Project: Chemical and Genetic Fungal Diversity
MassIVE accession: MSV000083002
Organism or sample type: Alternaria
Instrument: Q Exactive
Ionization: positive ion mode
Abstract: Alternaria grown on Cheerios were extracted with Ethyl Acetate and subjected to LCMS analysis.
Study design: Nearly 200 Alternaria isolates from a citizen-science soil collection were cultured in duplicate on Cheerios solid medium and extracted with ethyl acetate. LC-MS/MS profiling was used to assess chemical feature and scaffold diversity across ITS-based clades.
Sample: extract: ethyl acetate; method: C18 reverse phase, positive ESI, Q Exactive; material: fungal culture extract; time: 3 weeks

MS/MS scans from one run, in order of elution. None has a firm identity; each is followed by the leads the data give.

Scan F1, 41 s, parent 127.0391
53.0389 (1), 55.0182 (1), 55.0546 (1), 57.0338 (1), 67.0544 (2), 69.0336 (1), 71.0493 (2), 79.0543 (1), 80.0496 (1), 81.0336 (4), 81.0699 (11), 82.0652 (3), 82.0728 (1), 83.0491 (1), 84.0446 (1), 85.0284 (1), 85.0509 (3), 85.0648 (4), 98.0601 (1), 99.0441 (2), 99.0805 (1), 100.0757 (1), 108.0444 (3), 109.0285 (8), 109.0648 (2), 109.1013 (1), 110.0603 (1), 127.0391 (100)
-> The ion is C6H7O3+.

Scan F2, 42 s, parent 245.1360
70.0652 (2), 81.0699 (2), 95.0855 (3), 119.0856 (2), 133.1011 (3), 139.0728 (24), 140.0164 (3), 147.1170 (3), 151.0727 (83), 153.0883 (11), 156.0116 (2), 161.1328 (3), 163.0727 (16, C6H7N6+ loss of C2H10O3), 165.0884 (100, C6H9N6+ loss of C2H8O3), 166.0924 (3), 181.0833 (15, C6H9N6O+ loss of C2H8O2), 183.0991 (18, C6H11N6O+ loss of C2H6O2), 195.0990 (78, C7H11N6O+ loss of CH6O2), 196.1025 (3), 204.0326 (5), 213.1096 (9, C7H13N6O2+ loss of CH4O), 227.1252 (20, C8H15N6O2+ loss of H2O), 245.1348 (9, precursor)
-> Ion formula probably C8H17N6O3+.
Chance of each structure for C8H16N6O3 [M+H]+: COCNc1nc(NCO)nc(NCOC)n1, p=0.30; COCN(COC)c1nc(N)nc(NCO)n1, p=0.18; something else, p=0.52

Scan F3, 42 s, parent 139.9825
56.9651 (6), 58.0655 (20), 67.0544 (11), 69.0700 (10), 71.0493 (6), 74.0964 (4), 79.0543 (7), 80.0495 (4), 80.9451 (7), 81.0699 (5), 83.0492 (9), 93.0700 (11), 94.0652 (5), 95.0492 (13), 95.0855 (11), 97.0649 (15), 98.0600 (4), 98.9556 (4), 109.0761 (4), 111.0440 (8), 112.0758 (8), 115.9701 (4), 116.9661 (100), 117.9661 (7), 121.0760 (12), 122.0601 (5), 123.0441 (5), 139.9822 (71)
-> No formula scored well. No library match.

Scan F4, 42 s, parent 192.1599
59.0494 (3, C3H7O+), 81.0699 (2, C6H9+), 98.0965 (13, C6H12N+ loss of C3H10O3), 105.0699 (3, C8H9+ loss of CH13NO3), 108.0444 (2), 116.1071 (8, C6H14NO+ loss of C3H8O2), 119.0857 (2), 128.0193 (2), 133.0649 (4), 133.1012 (4), 139.0728 (3), 146.0601 (2), 148.0397 (3), 150.0550 (3), 151.0397 (2), 151.0734 (3), 152.0704 (5), 156.1384 (13, C9H18NO+ loss of 2 H2O), 161.0120 (2), 161.0597 (2), 168.9782 (3), 169.9737 (3), 174.0549 (38), 174.1490 (58, C9H20NO2+ loss of H2O), 175.0582 (3), 175.0750 (2), 175.1516 (5), 192.1595 (100, precursor)
-> [M+H]+ of C9H21NO3; a weak lead is Triisopropanolamine, CC(O)CN(CC(C)O)CC(C)O or something close to it.
Chance of each structure for C9H21NO3 [M+H]+: Triisopropanolamine, CC(O)CN(CC(C)O)CC(C)O, p=0.49; 1-[2-hydroxypropan-2-yl(1-hydroxypropyl)amino]propan-1-ol, CCC(O)N(C(O)CC)C(C)(C)O, p=0.05; something else, p=0.46

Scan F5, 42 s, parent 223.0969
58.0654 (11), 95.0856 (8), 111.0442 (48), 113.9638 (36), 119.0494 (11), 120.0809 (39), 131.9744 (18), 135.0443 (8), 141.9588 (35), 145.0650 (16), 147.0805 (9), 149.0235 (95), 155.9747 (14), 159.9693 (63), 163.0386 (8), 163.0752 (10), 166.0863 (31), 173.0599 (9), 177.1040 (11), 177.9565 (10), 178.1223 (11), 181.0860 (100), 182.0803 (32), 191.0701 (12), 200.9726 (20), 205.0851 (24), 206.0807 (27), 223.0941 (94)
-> Losses from the precursor: CH4O to 191.0701, C2H2O to 181.0860, C2H4O2 to 163.0752. Low-mass fragments fit 120.0809 C8H10N+, 111.0442 C6H7O2+, 95.0856 C7H11+, 58.0654 C3H8N+. Often a marker: 120.0809 (phenylalanine immonium); isomers are possible. No formula scored well. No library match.

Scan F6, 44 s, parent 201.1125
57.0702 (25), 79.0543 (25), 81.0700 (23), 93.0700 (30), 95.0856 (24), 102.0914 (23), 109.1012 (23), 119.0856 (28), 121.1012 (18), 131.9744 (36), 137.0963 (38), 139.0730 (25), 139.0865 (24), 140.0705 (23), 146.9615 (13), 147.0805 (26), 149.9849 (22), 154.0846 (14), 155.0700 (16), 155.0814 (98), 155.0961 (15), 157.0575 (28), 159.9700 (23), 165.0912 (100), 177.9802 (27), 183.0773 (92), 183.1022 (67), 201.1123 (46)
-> C10H17O4+; most likely C10H16O4 as [M+H]+. No structure assigned.

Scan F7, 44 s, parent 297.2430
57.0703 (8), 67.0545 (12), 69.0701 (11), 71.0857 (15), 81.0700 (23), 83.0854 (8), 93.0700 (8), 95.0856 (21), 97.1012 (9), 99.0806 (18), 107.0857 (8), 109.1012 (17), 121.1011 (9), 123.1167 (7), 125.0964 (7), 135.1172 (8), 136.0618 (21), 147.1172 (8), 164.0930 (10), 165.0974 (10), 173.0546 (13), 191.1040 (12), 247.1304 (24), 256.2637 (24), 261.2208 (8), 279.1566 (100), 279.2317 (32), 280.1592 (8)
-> The ion is C18H33O3+. Much of the strong signal is not assigned to this ion.

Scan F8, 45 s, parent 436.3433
57.0703 (13, C4H9+), 71.0857 (21, C5H11+), 105.0702 (2), 122.0963 (7), 136.0617 (3), 139.0727 (4), 149.0235 (100, C8H5O3+), 150.0267 (2), 167.0341 (19, C8H7O4+), 224.0190 (2), 268.1049 (3)
-> C26H46NO4+; most likely C26H42O4 as [M+NH4]+. No structure assigned. Class: Benzene and substituted derivatives.
Chance of each structure for C26H42O4 [M+NH4]+: Dinonyl phthalate, CCCCCCCCCOC(=O)c1ccccc1C(=O)OCCCCCCCCC, p=0.11; Octyl decyl phthalate, CCCCCCCCCCOC(=O)c1ccccc1C(=O)OCCCCCCCC, p=0.05; 1-O-heptyl 2-O-undecyl benzene-1,2-dicarboxylate, CCCCCCCCCCCOC(=O)c1ccccc1C(=O)OCCCCCCC, p=0.04; bis(2-ethylheptyl) benzene-1,2-dicarboxylate, CCCCCC(CC)COC(=O)c1ccccc1C(=O)OCC(CC)CCCCC, p=0.03; something else, p=0.77

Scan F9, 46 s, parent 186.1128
57.0702 (100, C4H9+), 58.0655 (4, C3H8N+), 67.0544 (6, C5H7+), 70.0653 (6, C4H8N+), 79.0543 (5, C6H7+), 81.0700 (20, C6H9+), 85.0285 (53, C4H5O2+), 85.0648 (13, C5H9O+), 93.0700 (6, C7H9+ loss of C2H7NO3), 95.0857 (6, C7H11+ loss of C2H5NO3), 102.0551 (91, C4H8NO2+ loss of C5H8O), 102.0915 (94, C5H12NO+ loss of C4H4O2), 121.1013 (16), 123.0806 (12, C8H11O+ loss of CH5NO2), 123.1168 (7), 125.0598 (5, C7H9O2+ loss of C2H7NO), 126.0551 (7, C6H8NO2+ loss of C3H8O), 127.0392 (7, C6H7O3+ loss of C3H9N), 139.0754 (5, C8H11O2+ loss of CH5NO), 140.0706 (8, C7H10NO2+ loss of C2H6O), 141.0548 (7, C7H9O3+ loss of C2H7N), 151.0753 (6, C9H11O2+ loss of H2O + NH3), 163.9402 (5), 167.1067 (9), 167.9979 (10), 168.0647 (11), 169.0497 (21), 181.9510 (5)
-> C9H16NO3+; most likely C9H15NO3 as [M+H]+. No structure assigned.
Chance of each structure for C9H15NO3 [M+H]+: CC(=O)CC(=O)NC(=O)CC(C)C (in silico), p=0.07; 2-methyl-N-(3-oxobutanoyl)butanamide, CCC(C)C(=O)NC(=O)CC(C)=O, p=0.06; N-(3-oxobutanoyl)pentanamide, CCCCC(=O)NC(=O)CC(C)=O, p=0.04; something else, p=0.83

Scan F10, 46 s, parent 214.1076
57.0702 (10, C4H9+), 81.0699 (2), 85.0649 (6, C5H9O+), 86.0965 (10, C5H12N+), 95.0855 (2), 109.0523 (8), 125.0598 (8, C7H9O2+ loss of C3H7NO2), 129.0911 (2), 135.0919 (2), 139.0728 (7), 149.9406 (4), 151.0729 (19), 153.0547 (13, C8H9O3+ loss of C2H7NO), 154.0862 (3), 155.0398 (5), 157.0193 (3), 163.0727 (6), 172.0428 (29), 172.0969 (100, C8H14NO3+ loss of C2H2O), 173.1005 (4), 177.1028 (4), 195.0975 (3), 195.1136 (3), 196.0432 (4), 196.0975 (3), 197.0492 (5), 199.0299 (2), 214.1077 (27, precursor)
-> The ion is C10H16NO4+. A better scan would help confirm this.

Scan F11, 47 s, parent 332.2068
57.0702 (12, C4H9+), 71.0858 (10, C5H11+), 72.0810 (6, C4H10N+), 81.0700 (12, C6H9+), 86.0966 (16, C5H12N+), 95.0492 (12, C6H7O+), 95.0856 (12, C7H11+), 105.0701 (6, C8H9+), 107.0855 (6, C8H11+), 109.1013 (21, C8H13+), 113.0597 (16, C6H9O2+), 136.0618 (9), 149.0599 (100, C9H9O2+), 151.0734 (10), 165.0891 (11), 168.0659 (10, C8H10NO3+), 187.1092 (9), 197.1174 (5, C11H17O3+), 264.0182 (12), 268.0492 (22), 282.0287 (15), 286.0597 (28), 291.0645 (31), 292.0663 (6), 295.2042 (9), 308.9000 (14), 313.2173 (6), 314.1063 (16)
-> Ion formula probably C16H30NO6+. A better scan would help confirm this.

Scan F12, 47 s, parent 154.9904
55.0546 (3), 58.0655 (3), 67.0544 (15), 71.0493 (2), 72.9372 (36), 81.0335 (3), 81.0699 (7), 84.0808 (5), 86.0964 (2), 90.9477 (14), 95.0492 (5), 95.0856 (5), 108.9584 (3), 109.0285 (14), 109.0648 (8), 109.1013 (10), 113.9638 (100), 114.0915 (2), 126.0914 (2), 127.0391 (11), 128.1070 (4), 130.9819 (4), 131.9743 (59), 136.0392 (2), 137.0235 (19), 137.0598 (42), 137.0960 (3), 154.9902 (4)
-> Likely iron adduct ion: FeC4H7N2O+.

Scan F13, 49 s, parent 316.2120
57.0702 (2), 81.0700 (2), 84.0809 (3), 85.0649 (4, C5H9O+), 99.0441 (2), 102.0915 (10, C5H12NO+), 115.0390 (3, C5H7O3+), 123.1169 (5), 144.0656 (2), 159.0653 (13, C7H11O4+), 176.0919 (20, C7H14NO4+), 184.1699 (2), 216.1232 (69, C10H18NO4+), 217.1267 (4), 260.1495 (2), 316.2118 (100, precursor)
-> [M+H]+ of C16H29NO5; best candidate, uncertain: COC(=O)CCC(=O)OCCN1C(C)(C)CC(O)CC1(C)C.
Chance of each structure for C16H29NO5 [M+H]+: COC(=O)CCC(=O)OCCN1C(C)(C)CC(O)CC1(C)C, p=0.66; C=C(CC(=O)OC)OOCCN1C(C)(C)CC(O)CC1(C)C, p=0.06; COC(=O)CCC(=O)OCCN1C(C)(C)CCC(O)C1(C)C, p=0.03; something else, p=0.25

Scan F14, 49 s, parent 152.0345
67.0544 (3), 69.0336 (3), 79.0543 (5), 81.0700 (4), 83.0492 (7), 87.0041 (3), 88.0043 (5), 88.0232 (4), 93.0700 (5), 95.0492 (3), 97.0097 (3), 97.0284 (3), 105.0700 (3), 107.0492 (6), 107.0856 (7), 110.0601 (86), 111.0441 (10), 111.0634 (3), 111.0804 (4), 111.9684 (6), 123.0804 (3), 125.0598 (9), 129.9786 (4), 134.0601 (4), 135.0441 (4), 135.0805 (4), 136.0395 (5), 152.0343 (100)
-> No formula scored well. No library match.

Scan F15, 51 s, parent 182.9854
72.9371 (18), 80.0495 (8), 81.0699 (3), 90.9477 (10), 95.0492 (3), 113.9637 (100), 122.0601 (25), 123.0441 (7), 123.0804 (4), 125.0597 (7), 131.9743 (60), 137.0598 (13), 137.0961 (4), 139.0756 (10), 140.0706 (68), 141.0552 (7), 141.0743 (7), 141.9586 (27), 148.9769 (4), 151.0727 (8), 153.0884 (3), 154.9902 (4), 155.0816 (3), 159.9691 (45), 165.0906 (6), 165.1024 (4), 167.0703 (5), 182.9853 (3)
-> Likely iron adduct ion: FeC5H7N2O2+. A better scan would help confirm this.

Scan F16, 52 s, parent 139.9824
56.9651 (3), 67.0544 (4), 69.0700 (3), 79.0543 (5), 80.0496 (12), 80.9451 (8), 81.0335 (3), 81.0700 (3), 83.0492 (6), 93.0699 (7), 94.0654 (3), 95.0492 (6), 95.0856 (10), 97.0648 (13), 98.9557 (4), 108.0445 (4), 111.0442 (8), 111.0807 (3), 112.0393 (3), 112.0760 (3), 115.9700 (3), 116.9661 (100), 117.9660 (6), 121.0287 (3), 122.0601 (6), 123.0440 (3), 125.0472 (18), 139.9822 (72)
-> No formula scored well. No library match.

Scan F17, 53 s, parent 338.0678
69.0700 (3), 70.0652 (3), 81.0700 (4), 95.0854 (3), 109.1014 (3), 118.0653 (3), 123.0554 (4, C6H7N2O+), 124.0393 (4, C6H6NO2+), 127.0739 (5), 130.0656 (4), 146.0604 (6, C9H8NO+), 158.0604 (10, C10H8NO+), 163.0872 (5, C9H11N2O+), 175.0873 (4), 176.0708 (8, C10H10NO2+), 181.0976 (4, C9H13N2O2+), 184.1699 (28), 206.0372 (5, C11H9ClNO+), 219.0326 (7, C11H8ClN2O+), 226.9514 (5), 240.9671 (12), 255.0095 (8, C11H9Cl2N2O+ loss of CH9NO3), 258.0096 (3), 273.0197 (100, C11H11Cl2N2O2+ loss of CH7NO2), 274.0237 (8), 285.0195 (73, C12H11Cl2N2O2+ loss of 2 H2O + NH3), 286.0219 (6), 303.0302 (26, C12H13Cl2N2O3+ loss of H2O + NH3)
-> C12H18Cl2N3O4+; most likely C12H14Cl2N2O4 as [M+NH4]+. No structure assigned. Class: Benzene and substituted derivatives.
Chance of each structure for C12H14Cl2N2O4 [M+NH4]+: NC(=O)c1ccc(C(O)C(CO)NC(=O)C(Cl)Cl)cc1, p=0.18; O=CNc1ccc(C(O)C(CO)NC(=O)C(Cl)Cl)cc1 (in silico), p=0.12; something else, p=0.70

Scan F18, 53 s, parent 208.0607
84.9598 (15), 102.9703 (4), 106.0653 (3), 107.0105 (3), 120.0808 (3), 124.0733 (5), 125.9864 (3), 143.9969 (9), 148.0395 (5, C8H6NO2+ loss of C2H4O2), 148.0757 (5), 151.0392 (2), 162.0551 (100, C9H8NO2+ loss of CH2O2), 163.0585 (4), 190.0500 (16, C10H8NO3+ loss of H2O), 208.0608 (3, precursor)
-> C10H10NO4+; most likely C10H9NO4 as [M+H]+. No structure assigned.

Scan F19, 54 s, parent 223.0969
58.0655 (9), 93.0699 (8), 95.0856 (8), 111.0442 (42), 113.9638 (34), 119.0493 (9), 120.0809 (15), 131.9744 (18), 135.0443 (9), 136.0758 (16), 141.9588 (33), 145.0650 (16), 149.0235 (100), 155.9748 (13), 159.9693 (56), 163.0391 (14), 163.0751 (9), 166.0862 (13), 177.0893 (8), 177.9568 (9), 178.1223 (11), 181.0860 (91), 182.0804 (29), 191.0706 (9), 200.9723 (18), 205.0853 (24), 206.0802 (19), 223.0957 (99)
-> Losses from the precursor: H2O to 205.0853, C2H2O to 181.0860. Low-mass fragments fit 120.0809 C8H10N+, 111.0442 C6H7O2+, 95.0856 C7H11+, 93.0699 C7H9+, 58.0655 C3H8N+. Often a marker: 120.0809 (phenylalanine immonium); isomers are possible. No formula scored well. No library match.
